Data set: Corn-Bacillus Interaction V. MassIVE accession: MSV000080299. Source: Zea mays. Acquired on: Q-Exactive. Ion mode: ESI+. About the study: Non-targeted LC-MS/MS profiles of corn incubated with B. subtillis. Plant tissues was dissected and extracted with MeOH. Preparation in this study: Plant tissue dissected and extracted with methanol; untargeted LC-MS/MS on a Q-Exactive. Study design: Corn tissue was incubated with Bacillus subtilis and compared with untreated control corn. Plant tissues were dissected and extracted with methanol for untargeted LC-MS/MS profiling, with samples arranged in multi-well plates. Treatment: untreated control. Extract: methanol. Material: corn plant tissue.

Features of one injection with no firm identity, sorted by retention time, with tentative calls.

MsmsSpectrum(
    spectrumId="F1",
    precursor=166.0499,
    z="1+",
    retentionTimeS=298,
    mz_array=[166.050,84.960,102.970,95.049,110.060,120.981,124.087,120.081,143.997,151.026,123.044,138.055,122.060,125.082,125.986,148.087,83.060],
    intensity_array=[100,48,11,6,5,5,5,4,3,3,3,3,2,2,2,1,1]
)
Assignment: Likely calcium adduct ion: CaC2H12N3O3+.

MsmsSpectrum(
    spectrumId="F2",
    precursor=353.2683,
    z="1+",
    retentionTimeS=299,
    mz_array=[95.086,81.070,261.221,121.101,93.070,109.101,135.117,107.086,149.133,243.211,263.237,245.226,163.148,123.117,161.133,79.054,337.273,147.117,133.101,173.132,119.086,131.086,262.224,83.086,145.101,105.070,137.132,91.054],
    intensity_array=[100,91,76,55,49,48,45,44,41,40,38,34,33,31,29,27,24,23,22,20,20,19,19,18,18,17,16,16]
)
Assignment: A weak lead: MG 18:3, C21H36O4, [M+H]+.
Fragment ions: 79.054 C6H7+ | 81.070 C6H9+ | 83.086 C6H11+ | 91.054 C7H7+ | 93.070 C7H9+ | 95.086 C7H11+ | 105.070 C8H9+ | 107.086 C8H11+ | 109.101 C8H13+ | 119.086 C9H11+ | 121.101 C9H13+ | 123.117 C9H15+ | 131.086 C10H11+ | 133.101 C10H13+ | 135.117 C10H15+ | 137.132 C10H17+ | 145.101 C11H13+ | 147.117 C11H15+ | 149.133 C11H17+ | 161.133 C12H17+ | 163.148 C12H19+ | 173.132 C13H17+ | 243.211 C18H27+ | 245.226 C18H29+ | 261.221 C18H29O+ (loss of C3H8O3) | 263.237 C18H31O+ (loss of C3H6O3)

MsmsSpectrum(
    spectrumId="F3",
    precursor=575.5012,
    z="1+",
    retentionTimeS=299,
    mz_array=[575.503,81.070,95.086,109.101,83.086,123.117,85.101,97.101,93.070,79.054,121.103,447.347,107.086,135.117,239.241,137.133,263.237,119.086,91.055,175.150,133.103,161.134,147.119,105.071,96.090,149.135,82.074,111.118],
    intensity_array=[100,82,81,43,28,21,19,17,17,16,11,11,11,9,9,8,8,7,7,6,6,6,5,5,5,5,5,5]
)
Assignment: Fragments with one fitting formula: 137.133 C10H17+, 135.117 C10H15+, 123.117 C9H15+, 119.086 C9H11+, 111.118 C8H15+, 109.101 C8H13+, 107.086 C8H11+, 105.071 C8H9+, 97.101 C7H13+, 95.086 C7H11+, 93.070 C7H9+, 91.055 C7H7+, 85.101 C6H13+, 83.086 C6H11+, 81.070 C6H9+, 79.054 C6H7+. Ranked ion formulas (unconfirmed): C37H67O4+ (score 0.42, explains 86%). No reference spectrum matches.

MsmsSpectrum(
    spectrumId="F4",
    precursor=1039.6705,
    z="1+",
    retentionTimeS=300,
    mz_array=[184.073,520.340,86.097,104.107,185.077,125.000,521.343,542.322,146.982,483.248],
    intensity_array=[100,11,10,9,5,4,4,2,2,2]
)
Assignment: Tentative composition C52H101N2O14P2+. Likely class: Glycerophospholipids.
Fragment ions: 86.097 C5H12N+ | 104.107 C5H14NO+ | 125.000 C2H6O4P+ | 184.073 C5H15NO4P+

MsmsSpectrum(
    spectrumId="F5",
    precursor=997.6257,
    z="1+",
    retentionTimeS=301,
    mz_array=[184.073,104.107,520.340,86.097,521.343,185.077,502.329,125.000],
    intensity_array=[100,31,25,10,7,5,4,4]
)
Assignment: Fragments with one fitting formula: 104.107 C5H14NO+, 86.097 C5H12N+. Possible markers: 104.107 (choline). No formula scored well. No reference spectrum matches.

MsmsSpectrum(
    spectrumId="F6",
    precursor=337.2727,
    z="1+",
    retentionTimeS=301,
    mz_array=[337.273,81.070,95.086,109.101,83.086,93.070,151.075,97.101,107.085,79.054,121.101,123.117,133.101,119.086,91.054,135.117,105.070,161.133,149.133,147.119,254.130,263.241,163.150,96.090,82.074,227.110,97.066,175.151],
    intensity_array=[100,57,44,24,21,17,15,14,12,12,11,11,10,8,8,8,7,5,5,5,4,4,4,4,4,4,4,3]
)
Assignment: A weak lead: MG 18:2, C21H38O4, [M+H-H2O]+.
Fragment ions: 79.054 C6H7+ | 81.070 C6H9+ | 83.086 C6H11+ | 91.054 C7H7+ | 93.070 C7H9+ | 95.086 C7H11+ | 97.066 C6H9O+ | 97.101 C7H13+ | 105.070 C8H9+ | 107.085 C8H11+ | 109.101 C8H13+ | 119.086 C9H11+ | 121.101 C9H13+ | 123.117 C9H15+ | 133.101 C10H13+ | 135.117 C10H15+ | 149.133 C11H17+ | 151.075 C9H11O2+ | 161.133 C12H17+ | 337.273 C21H37O3+ (precursor)

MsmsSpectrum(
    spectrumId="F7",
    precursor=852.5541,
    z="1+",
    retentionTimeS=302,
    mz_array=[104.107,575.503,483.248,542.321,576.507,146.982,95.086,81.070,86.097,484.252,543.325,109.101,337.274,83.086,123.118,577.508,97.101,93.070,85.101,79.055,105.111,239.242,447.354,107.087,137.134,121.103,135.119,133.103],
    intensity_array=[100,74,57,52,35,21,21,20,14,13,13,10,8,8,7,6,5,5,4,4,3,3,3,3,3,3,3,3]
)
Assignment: Tentative composition C43H83NO13P+.
Fragment ions: 81.070 C6H9+ | 83.086 C6H11+ | 85.101 C6H13+ | 93.070 C7H9+ | 95.086 C7H11+ | 97.101 C7H13+ | 109.101 C8H13+ | 337.274 C21H37O3+ | 575.503 C37H67O4+

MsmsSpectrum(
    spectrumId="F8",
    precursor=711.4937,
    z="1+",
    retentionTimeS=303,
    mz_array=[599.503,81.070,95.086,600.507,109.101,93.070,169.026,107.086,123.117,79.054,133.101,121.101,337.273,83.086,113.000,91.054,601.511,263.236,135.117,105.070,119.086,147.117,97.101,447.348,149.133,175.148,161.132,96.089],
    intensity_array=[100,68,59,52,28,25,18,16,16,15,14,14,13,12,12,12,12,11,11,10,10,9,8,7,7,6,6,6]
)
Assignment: Tentatively CCCCCC=CCC=CCCCCCCCC(=O)OCC(COP(=O)(O)OC)OC(=O)CCCCCCCC=CCC=CCCCCC or a related isomer (C40H71O8P, [M+H]+). Likely class: Glycerophospholipids.
Fragment ions: 79.054 C6H7+ | 81.070 C6H9+ | 83.086 C6H11+ | 91.054 C7H7+ | 93.070 C7H9+ | 95.086 C7H11+ | 97.101 C7H13+ | 105.070 C8H9+ | 107.086 C8H11+ | 109.101 C8H13+ | 113.000 CH6O4P+ | 119.086 C9H11+ | 121.101 C9H13+ | 123.117 C9H15+ | 133.101 C10H13+ | 135.117 C10H15+ | 147.117 C11H15+ | 149.133 C11H17+ | 161.132 C12H17+ | 169.026 C4H10O5P+ | 175.148 C13H19+ | 263.236 C18H31O+ | 337.273 C21H37O3+ | 447.348 C28H47O4+ | 599.503 C39H67O4+
Structure candidates for C40H71O8P [M+H]+, most likely first: CCCCCC=CCC=CCCCCCCCC(=O)OCC(COP(=O)(O)OC)OC(=O)CCCCCCCC=CCC=CCCCCC 56% | not listed 44%

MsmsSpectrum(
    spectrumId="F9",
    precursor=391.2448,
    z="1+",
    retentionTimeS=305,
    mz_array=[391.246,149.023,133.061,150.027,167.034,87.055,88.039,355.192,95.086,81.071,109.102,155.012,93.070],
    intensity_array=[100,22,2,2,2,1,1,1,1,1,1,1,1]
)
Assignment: Tentative composition C21H36NaO5+.
Fragment ions: 149.023 C8H5O3+ | 167.034 C8H7O4+ | 391.246 C21H36NaO5+ (precursor)

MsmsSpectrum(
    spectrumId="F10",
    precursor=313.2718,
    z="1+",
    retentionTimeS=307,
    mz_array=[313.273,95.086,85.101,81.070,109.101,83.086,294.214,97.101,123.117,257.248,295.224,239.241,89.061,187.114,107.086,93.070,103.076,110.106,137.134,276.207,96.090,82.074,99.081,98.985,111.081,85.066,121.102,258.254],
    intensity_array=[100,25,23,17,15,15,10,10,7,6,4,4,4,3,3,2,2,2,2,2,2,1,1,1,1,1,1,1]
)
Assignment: A weak lead: MG 16:0, C19H38O4, [M+H-H2O]+.
Fragment ions: 81.070 C6H9+ | 83.086 C6H11+ | 85.066 C5H9O+ | 85.101 C6H13+ | 93.070 C7H9+ | 95.086 C7H11+ | 97.101 C7H13+ | 99.081 C6H11O+ | 103.076 C5H11O2+ | 107.086 C8H11+ | 109.101 C8H13+ | 111.081 C7H11O+ | 121.102 C9H13+ | 123.117 C9H15+ | 257.248 C16H33O2+ (loss of C3H4O) | 313.273 C19H37O3+ (precursor)

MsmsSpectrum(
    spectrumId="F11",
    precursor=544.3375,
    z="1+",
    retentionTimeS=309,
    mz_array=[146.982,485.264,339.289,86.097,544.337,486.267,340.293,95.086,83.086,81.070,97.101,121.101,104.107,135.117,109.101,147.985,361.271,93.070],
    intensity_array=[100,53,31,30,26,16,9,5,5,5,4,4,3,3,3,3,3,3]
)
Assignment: Likely the lipid LPC 18:1 (C26H52NO7P, [M+Na]+).
Fragment ions: 81.070 C6H9+ | 83.086 C6H11+ | 86.097 C5H12N+ | 95.086 C7H11+ | 97.101 C7H13+ | 146.982 C2H5NaO4P+ | 485.264 C23H43NaO7P+ (loss of C3H9N) | 544.337 C26H52NNaO7P+ (precursor)

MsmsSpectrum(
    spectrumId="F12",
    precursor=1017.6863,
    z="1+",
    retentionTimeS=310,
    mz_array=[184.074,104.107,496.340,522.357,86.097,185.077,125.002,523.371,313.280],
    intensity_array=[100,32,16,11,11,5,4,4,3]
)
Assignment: Fragments with one fitting formula: 104.107 C5H14NO+, 86.097 C5H12N+. Possible markers: 104.107 (choline). No formula scored well. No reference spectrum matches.

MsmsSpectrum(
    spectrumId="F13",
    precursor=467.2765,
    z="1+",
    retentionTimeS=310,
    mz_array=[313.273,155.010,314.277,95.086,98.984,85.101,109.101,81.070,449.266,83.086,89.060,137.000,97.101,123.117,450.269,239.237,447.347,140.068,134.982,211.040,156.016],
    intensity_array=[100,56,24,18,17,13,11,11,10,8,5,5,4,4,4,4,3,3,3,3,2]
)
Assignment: Tentative composition C22H44O8P+. Likely class: Glycerophospholipids.
Fragment ions: 81.070 C6H9+ | 83.086 C6H11+ | 85.101 C6H13+ | 89.060 C4H9O2+ | 95.086 C7H11+ | 97.101 C7H13+ | 98.984 H4O4P+ | 109.101 C8H13+ | 123.117 C9H15+ | 137.000 C3H6O4P+ | 155.010 C3H8O5P+ | 313.273 C19H37O3+ | 449.266 C22H42O7P+ (loss of H2O)

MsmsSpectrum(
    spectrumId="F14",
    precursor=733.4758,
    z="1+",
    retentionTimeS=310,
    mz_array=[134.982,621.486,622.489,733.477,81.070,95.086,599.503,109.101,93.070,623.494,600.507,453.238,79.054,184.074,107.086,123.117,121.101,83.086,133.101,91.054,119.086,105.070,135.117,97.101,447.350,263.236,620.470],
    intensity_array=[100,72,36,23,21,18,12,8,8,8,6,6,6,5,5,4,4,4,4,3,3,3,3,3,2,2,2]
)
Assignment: Tentatively CCCCCC=CCC=CCCCCCCCC(=O)OCC(COP(=O)(O)OC)OC(=O)CCCCCCCC=CCC=CCCCCC or a related isomer (C40H71O8P, [M+Na]+).
Fragment ions: 79.054 C6H7+ | 81.070 C6H9+ | 83.086 C6H11+ | 93.070 C7H9+ | 95.086 C7H11+ | 107.086 C8H11+ | 109.101 C8H13+ | 121.101 C9H13+ | 123.117 C9H15+ | 134.982 CH5NaO4P+ | 733.477 C40H71NaO8P+ (precursor)
Structure candidates for C40H71O8P [M+Na]+, most likely first: CCCCCC=CCC=CCCCCCCCC(=O)OCC(COP(=O)(O)OC)OC(=O)CCCCCCCC=CCC=CCCCCC 61% | CCC=CCC=CCC=CCCCCCCCCCC(=O)OC(COC(=O)CCCCCCCC=CCCCCCC)COP(=O)(O)OC 4% | not listed 35%

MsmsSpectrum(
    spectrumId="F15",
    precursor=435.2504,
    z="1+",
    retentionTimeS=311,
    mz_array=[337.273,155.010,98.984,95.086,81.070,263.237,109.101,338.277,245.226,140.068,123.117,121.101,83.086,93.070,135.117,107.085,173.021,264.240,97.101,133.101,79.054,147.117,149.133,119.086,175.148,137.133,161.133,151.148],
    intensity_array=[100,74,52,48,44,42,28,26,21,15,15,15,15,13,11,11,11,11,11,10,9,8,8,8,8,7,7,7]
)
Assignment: A weak lead: LPA 18:2, C21H39O7P, [M+H]+.
Fragment ions: 79.054 C6H7+ | 81.070 C6H9+ | 83.086 C6H11+ | 93.070 C7H9+ | 95.086 C7H11+ | 97.101 C7H13+ | 98.984 H4O4P+ | 107.085 C8H11+ | 109.101 C8H13+ | 119.086 C9H11+ | 121.101 C9H13+ | 123.117 C9H15+ | 133.101 C10H13+ | 135.117 C10H15+ | 137.133 C10H17+ | 147.117 C11H15+ | 149.133 C11H17+ | 151.148 C11H19+ | 155.010 C3H8O5P+ | 161.133 C12H17+ | 173.021 C3H10O6P+ | 175.148 C13H19+ | 245.226 C18H29+ | 263.237 C18H31O+ | 337.273 C21H37O3+ (loss of H3PO4)
